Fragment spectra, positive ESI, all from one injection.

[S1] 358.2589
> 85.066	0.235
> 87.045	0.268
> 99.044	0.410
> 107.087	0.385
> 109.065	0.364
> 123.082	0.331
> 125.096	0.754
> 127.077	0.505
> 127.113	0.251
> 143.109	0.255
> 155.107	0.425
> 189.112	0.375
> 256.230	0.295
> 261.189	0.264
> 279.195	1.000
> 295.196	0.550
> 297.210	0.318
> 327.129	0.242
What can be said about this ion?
Tentative composition C19H36NO5+. A better scan would help confirm this. It comes off at 3.3 min.

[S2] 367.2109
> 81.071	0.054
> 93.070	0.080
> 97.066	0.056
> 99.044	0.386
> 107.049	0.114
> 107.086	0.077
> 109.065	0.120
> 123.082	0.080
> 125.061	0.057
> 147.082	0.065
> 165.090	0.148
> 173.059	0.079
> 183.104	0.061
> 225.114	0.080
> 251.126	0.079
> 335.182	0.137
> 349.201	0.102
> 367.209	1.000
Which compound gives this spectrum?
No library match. No formula scored well. Neutral losses: H2O to 349.201. Small ions: 109.065 C7H9O+, 107.086 C8H11+, 107.049 C7H7O+, 99.044 C5H7O2+, 93.070 C7H9+. It comes off at 3.3 min.

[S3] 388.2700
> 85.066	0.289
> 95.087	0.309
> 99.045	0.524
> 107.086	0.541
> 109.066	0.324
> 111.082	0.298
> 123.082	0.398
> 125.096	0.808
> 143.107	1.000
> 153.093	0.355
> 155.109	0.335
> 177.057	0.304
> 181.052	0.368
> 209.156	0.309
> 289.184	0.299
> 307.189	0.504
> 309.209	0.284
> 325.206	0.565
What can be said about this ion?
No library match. No formula scored well. Small ions: 107.086 C8H11+, 99.045 C5H7O2+. It comes off at 3.3 min.

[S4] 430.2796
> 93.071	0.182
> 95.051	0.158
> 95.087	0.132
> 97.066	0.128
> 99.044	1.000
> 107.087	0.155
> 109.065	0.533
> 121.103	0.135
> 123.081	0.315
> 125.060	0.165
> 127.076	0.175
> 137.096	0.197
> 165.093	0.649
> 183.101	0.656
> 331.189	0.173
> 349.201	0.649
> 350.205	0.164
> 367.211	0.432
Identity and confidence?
Likely formula C22H36O7 ([M+NH4]+, ion C22H40NO7+). A better scan would help confirm this. Confidence 0.83. It comes off at 3.3 min.

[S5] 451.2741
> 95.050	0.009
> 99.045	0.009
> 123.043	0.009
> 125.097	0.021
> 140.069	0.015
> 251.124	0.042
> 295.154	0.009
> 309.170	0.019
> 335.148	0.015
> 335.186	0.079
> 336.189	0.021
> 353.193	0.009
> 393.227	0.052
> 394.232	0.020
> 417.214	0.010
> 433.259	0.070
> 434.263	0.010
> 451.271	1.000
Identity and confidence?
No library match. No formula scored well. Small ions: 99.045 C5H7O2+. It comes off at 3.4 min.

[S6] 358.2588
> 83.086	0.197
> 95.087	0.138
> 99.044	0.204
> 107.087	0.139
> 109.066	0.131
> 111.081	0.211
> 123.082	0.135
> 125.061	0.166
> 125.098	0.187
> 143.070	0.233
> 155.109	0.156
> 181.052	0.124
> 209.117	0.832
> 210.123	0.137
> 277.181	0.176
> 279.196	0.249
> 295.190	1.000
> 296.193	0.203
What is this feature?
Tentative composition C19H36NO5+. A better scan would help confirm this. It comes off at 3.4 min.

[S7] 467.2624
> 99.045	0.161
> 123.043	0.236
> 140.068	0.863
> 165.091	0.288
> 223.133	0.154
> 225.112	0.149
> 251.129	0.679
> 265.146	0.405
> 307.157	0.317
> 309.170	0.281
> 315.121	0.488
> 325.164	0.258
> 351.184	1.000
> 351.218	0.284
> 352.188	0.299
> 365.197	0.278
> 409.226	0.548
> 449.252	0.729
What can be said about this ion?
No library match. Ranked ion formulas (unconfirmed): C24H36N4NaO4+ (score 0.10, explains 92%). Neutral losses: H2O to 449.252. Small ions: 99.045 C5H7O2+. It comes off at 3.4 min.

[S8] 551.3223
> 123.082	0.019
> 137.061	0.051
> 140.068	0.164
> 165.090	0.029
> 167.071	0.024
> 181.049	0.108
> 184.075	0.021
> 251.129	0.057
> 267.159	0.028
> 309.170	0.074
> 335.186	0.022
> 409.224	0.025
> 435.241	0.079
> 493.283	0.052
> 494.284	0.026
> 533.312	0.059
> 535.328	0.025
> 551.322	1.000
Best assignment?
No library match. No formula scored well. Neutral losses: H2O to 533.312. It comes off at 3.4 min.

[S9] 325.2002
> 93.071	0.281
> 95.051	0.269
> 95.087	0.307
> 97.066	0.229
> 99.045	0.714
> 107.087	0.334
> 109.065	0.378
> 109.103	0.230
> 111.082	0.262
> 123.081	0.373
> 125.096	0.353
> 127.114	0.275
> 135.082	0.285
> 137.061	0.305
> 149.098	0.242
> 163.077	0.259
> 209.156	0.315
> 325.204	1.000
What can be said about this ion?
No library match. No formula scored well. Small ions: 109.065 C7H9O+, 99.045 C5H7O2+. It comes off at 3.4 min.

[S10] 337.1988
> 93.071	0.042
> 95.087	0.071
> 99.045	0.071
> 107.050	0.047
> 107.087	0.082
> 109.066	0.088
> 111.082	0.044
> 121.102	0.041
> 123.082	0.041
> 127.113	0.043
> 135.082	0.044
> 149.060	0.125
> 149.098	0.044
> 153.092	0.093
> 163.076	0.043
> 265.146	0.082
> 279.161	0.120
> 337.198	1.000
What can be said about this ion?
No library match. No formula scored well. Small ions: 121.102 C9H13+. It comes off at 3.4 min.

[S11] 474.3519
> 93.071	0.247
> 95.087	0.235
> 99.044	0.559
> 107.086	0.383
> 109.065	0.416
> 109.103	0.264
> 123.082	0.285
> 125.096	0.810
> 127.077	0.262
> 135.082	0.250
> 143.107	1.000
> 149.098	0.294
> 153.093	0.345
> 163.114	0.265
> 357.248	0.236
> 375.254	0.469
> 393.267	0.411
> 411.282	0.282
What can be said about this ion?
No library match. No formula scored well. Small ions: 109.065 C7H9O+, 107.086 C8H11+, 99.044 C5H7O2+. It comes off at 3.4 min.

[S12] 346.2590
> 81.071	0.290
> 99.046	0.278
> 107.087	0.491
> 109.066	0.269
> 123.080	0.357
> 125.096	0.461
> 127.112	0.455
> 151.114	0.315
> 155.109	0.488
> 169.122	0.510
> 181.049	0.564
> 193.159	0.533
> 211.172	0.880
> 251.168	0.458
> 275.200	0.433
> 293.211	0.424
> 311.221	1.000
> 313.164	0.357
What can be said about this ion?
Tentative composition C18H36NO5+. It comes off at 3.4 min.

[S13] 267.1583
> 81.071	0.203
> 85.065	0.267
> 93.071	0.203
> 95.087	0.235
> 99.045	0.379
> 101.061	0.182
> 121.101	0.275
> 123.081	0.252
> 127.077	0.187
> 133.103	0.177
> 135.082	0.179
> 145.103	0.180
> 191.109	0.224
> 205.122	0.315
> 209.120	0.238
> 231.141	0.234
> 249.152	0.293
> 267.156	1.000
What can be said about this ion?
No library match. No formula scored well. Neutral losses: C6H10O4 to 121.101. Small ions: 121.101 C9H13+, 85.065 C5H9O+. It comes off at 3.4 min.

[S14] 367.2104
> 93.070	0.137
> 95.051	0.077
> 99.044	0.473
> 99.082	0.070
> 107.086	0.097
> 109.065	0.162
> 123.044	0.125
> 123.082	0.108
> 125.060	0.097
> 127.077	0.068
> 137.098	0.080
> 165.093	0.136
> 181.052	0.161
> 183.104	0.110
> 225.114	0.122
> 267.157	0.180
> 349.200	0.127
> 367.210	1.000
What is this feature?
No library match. No formula scored well. Neutral losses: H2O to 349.200. Small ions: 109.065 C7H9O+, 107.086 C8H11+, 99.044 C5H7O2+, 93.070 C7H9+. It comes off at 3.4 min.

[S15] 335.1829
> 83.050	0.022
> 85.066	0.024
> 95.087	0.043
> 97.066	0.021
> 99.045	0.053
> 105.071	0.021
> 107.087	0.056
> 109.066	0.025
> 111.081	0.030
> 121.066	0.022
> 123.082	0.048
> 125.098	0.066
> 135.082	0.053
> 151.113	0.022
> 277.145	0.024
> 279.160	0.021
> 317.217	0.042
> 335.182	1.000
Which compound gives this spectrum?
Tentative composition C17H28NaO5+. This ion alone may not settle the call. It comes off at 3.4 min.

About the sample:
Source given for the study: drinking fountain
Acquired on: Q Exactive
Preparation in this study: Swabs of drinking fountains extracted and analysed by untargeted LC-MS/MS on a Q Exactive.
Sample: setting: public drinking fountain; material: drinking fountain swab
Title: Wide MS Course Human Habitat Group 5
Keywords: Metabolomics, Meta-metabolimcs
